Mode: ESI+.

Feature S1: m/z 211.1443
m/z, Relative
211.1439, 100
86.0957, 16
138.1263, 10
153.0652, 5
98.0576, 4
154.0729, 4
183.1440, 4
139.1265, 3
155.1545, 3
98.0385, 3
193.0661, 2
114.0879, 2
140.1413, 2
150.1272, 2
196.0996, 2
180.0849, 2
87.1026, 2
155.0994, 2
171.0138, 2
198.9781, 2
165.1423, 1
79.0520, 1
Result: [M+H]+ of C11H18N2O2; a weak lead is Cyclo(proline-leucine), CC(C)CC1NC(=O)C2CCCN2C1=O or something close to it. Likely class: Carboxylic acids and derivatives. Estimated probability 0.58. RT 4.9 min.
Ranked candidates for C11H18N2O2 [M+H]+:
- Cyclo(proline-leucine), CC(C)CC1NC(=O)C2CCCN2C1=O 58%
- CCCCC1NC(=O)C2CCCN2C1=O 6%
- not listed 36%
Fragment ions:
- m/z 86.0957 C5H12N+ (C6H7NO2 lost)
- m/z 138.1263 C9H16N+ (C2H3NO2 lost)
- m/z 140.1413 C9H18N+ (C2HNO2 lost)
- m/z 150.1272 C10H16N+ (CH3NO2 lost)
- m/z 153.0652 C7H9N2O2+ (C4H10 lost)
- m/z 155.1545 C9H19N2+ (C2O2 lost)
- m/z 211.1439 C11H19N2O2+ precursor

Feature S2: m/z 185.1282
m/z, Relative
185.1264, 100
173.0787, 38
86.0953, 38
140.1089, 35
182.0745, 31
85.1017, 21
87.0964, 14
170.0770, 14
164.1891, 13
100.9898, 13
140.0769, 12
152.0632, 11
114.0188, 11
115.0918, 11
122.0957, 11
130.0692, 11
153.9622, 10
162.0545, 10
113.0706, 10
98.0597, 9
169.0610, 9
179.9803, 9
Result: Tentative composition C9H17N2O2+. A better scan would help confirm this. Much of the strong signal is not assigned to this ion. RT 4.9 min.

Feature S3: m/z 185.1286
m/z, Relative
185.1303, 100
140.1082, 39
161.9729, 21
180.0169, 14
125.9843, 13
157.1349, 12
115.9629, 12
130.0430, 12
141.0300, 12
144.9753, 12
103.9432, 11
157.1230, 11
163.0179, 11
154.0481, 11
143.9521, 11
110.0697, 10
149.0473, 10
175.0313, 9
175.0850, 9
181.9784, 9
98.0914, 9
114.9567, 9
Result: Fragments with one fitting formula: 157.1230 C9H17O2+. RT 4.9 min.

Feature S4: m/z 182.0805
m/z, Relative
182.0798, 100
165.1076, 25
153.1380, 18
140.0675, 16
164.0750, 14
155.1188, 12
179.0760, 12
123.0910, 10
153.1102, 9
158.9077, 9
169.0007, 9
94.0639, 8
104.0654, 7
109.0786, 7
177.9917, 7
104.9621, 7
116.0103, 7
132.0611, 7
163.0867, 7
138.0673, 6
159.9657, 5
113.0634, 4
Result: Tentative composition C9H12NO3+. A better scan would help confirm this. RT 5.0 min.

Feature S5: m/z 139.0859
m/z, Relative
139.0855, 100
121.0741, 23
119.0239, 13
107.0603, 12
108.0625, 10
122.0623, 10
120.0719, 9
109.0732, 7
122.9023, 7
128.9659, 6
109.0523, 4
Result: Tentative composition C7H11N2O+. RT 5.0 min.

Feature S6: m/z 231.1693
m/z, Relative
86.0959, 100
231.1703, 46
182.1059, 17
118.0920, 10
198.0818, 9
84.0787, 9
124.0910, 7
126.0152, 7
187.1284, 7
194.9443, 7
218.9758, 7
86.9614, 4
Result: C11H23N2O3+; most likely C11H22N2O3 as [M+H]+. No structure assigned. Likely class: Carboxylic acids and derivatives. A better scan would help confirm this. Estimated probability 0.91. RT 5.0 min.
Fragment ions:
- m/z 84.0787 C5H10N+ (C6H13NO3 lost)
- m/z 86.0959 C5H12N+ (C6H11NO3 lost)
- m/z 231.1703 C11H23N2O3+ precursor

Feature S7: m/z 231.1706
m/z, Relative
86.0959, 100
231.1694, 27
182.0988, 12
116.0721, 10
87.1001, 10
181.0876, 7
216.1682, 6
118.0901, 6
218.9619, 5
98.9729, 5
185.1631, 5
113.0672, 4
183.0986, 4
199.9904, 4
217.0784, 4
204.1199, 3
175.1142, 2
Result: C11H23N2O3+; most likely C11H22N2O3 as [M+H]+. No structure assigned. Likely class: Carboxylic acids and derivatives. A better scan would help confirm this. Estimated probability 0.90. RT 5.0 min.
Fragment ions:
- m/z 86.0959 C5H12N+ (C6H11NO3 lost)
- m/z 185.1631 C10H21N2O+ (CH2O2 lost)
- m/z 231.1694 C11H23N2O3+ precursor

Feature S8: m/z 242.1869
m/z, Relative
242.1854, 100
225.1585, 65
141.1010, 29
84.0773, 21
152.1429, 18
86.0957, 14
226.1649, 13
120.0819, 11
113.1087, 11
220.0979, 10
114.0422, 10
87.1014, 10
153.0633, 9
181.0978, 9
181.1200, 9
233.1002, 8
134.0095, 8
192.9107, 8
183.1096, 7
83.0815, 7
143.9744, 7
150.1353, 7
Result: C12H24N3O2+; most likely C12H23N3O2 as [M+H]+. No structure assigned. A better scan would help confirm this. Estimated probability 0.75. RT 5.0 min.
Fragment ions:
- m/z 86.0957 C5H12N+ (C7H12N2O2 lost)
- m/z 141.1010 C7H13N2O+ (C5H11NO lost)
- m/z 152.1429 C10H18N+ (C2H6N2O2 lost)
- m/z 225.1585 C12H21N2O2+ (NH3 lost)
- m/z 242.1854 C12H24N3O2+ precursor

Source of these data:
Organism: Escherichia coli
Mass spectrometer: maXis 4G
Preparation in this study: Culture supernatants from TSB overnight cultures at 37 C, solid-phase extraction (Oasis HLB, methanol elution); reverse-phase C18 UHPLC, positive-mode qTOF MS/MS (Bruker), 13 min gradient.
Extract: solid-phase extraction, methanol eluate
Material: culture supernatant
Medium: tryptic soy broth
Title: AMG Bloom Attack
